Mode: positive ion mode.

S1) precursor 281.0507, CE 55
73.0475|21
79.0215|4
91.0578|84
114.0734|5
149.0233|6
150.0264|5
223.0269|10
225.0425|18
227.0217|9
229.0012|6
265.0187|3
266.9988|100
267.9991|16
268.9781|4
Likely siloxane background ion. Estimated probability 0.95. Retention time: 1.8 min.

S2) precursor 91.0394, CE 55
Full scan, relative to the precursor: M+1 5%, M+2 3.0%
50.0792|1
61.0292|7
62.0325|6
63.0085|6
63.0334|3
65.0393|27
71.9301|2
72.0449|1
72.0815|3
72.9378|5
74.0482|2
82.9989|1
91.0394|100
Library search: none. No formula scored well. Neutral losses: C2H4 to 63.0085, CH2O to 61.0292. Retention time: 2.0 min.

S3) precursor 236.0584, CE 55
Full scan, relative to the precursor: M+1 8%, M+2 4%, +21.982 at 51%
56.0140|7 <C2H2NO+>
57.0707|7 <C4H9+>
60.0452|3
61.0114|9 <C2H5S+>
70.0294|49 <C3H4NO+>
88.0398|100 <C3H6NO2+>
89.0058|4
98.0240|37 <C4H4NO2+>
116.0341|13 <C4H6NO3+>
130.0497|5 <C5H8NO3+>
Ion C8H14NO5S+, likely [M+H]+ of C8H13NO5S; structure open. Estimated probability 0.84. Retention time: 3.8 min.

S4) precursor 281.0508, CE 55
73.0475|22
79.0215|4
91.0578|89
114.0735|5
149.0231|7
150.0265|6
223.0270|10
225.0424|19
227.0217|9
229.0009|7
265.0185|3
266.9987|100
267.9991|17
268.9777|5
Likely siloxane background ion. Estimated probability 0.95. Retention time: 3.3 min.

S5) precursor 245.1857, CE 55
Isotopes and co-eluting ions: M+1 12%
69.0706|23 <C5H9+>
70.0658|2
86.0065|3
86.0970|100 <C5H12N+>
87.1001|5
125.0710|9 <C6H9N2O+>
181.0970|6
Tentatively H-Leu-Ile-OH, CCC(C)C(NC(=O)C(N)CC(C)C)C(=O)O or a related isomer (C12H24N2O3, [M+H]+). Class: Carboxylic acids and derivatives. Estimated probability 0.57. Retention time: 3.2 min.

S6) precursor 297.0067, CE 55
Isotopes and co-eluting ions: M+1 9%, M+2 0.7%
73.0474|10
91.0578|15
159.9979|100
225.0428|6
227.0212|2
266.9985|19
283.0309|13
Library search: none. Formula candidates: C7H6N4NaO8+ 0.53. The first would be C7H6N4O8 as [M+Na]+. Retention time: 1.1 min.

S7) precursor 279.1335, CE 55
57.0707|5 <C4H9+>
65.0392|3
70.0658|27 <C4H8N+>
91.0546|20 <C7H7+>
116.0707|20 <C5H10NO2+>
119.0492|14 <C8H7O+>
121.0285|11 <C7H5O2+>
136.0755|37 <C8H10NO+>
149.0232|100 <C8H5O3+>
150.0266|5
Ion C14H19N2O4+, likely [M+H]+ of C14H18N2O4; structure open. Estimated probability 0.88. The spectrum may be mixed. Retention time: 1.3 min.
Candidates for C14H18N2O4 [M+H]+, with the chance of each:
- tyrosyl-proline, NC(Cc1ccc(O)cc1)C(=O)N1CCCC1C(=O)O: 26%
- none of these: 74%

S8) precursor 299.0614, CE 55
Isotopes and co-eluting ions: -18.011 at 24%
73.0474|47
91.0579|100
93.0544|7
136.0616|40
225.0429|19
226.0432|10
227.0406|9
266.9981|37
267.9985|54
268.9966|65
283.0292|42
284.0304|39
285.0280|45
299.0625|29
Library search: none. No formula scored well. Small ions: 136.0616 C5H6N5+, 93.0544 C3H9O3+. Possible markers: 136.0616 (protonated adenine). Retention time: 1.8 min.

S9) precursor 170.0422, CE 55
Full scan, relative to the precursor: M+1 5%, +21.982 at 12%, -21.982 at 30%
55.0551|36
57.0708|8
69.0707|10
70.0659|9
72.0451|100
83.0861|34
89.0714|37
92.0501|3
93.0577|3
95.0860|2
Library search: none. No formula scored well. Retention time: 1.5 min.

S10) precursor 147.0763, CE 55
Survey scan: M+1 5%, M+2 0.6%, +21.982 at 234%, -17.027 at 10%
55.0187|37 <C3H3O+ (loss of C2H8N2O2)>
70.0294|44 <C3H4NO+ (loss of C2H7NO2)>
72.0451|60 <C3H6NO+ (loss of C2H5NO2)>
73.0404|42 <C2H5N2O+ (loss of C3H6O2)>
75.0447|34 <C3H7O2+ (loss of C2H4N2O)>
87.0446|49 <C4H7O2+ (loss of CH4N2O)>
88.0399|74 <C3H6NO2+ (loss of C2H5NO)>
90.0556|34 <C3H8NO2+ (loss of C2H3NO)>
91.0542|43
98.0241|35 <C4H4NO2+ (loss of CH7NO)>
104.0710|100 <C4H10NO2+ (loss of HNCO)>
115.0391|38
115.0502|47 <C4H7N2O2+ (loss of CH4O)>
130.0287|67
[M+H]+ of C5H10N2O3; best candidate, uncertain: methyl 3-(carbamoylamino)propanoate, COC(=O)CCNC(N)=O. Estimated probability 0.68. Retention time: 1.2 min.
Candidates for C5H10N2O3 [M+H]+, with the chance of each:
- methyl 3-(carbamoylamino)propanoate, COC(=O)CCNC(N)=O: 68%
- none of these: 32%

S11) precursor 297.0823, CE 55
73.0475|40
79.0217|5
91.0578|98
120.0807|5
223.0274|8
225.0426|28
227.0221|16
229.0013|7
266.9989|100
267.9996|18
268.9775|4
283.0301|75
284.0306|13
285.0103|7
Likely siloxane background ion. Estimated probability 0.95. Retention time: 3.3 min.

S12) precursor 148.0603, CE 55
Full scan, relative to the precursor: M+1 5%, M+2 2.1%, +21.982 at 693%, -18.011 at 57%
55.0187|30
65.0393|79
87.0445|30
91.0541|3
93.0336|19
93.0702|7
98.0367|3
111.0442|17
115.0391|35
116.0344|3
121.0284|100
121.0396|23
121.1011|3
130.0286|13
Composition C5H10NO4+; not identified further. Retention time: 1.2 min.

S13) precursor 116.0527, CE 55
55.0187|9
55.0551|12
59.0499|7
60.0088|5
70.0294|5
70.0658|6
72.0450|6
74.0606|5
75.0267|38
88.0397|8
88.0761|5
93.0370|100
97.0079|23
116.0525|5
Tentative composition C5H10NS+. Some main peaks are unassigned, so the spectrum may be mixed. The spectrum may be mixed. Retention time: 1.4 min.

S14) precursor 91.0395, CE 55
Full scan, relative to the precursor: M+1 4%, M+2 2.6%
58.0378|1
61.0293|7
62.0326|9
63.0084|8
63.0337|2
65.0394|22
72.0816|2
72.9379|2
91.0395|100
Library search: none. No formula scored well. Neutral losses: C2H4 to 63.0084, CH2O to 61.0293. Retention time: 3.5 min.

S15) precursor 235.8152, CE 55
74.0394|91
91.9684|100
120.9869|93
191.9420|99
Likely inorganic or metal-containing ion. Estimated probability 0.65. Retention time: 0.6 min.

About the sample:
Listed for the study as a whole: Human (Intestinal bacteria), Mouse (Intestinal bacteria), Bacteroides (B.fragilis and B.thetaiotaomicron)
Instrument: Thermo Q-Exactive HF
Study design: Stable isotope-resolved metabolomics of polyamine biosynthesis by gut microbes. Fecal microbes from healthy humans and mice, and single Bacteroides strains, were incubated anaerobically with 13C-labelled inulin. Human and mouse microbiomes are compared.
Time: 24 h
Method: Fmoc-derivatization-LC-HRMS
Treatment: 13C-labelled inulin tracer
Material: microbial cells
Dataset: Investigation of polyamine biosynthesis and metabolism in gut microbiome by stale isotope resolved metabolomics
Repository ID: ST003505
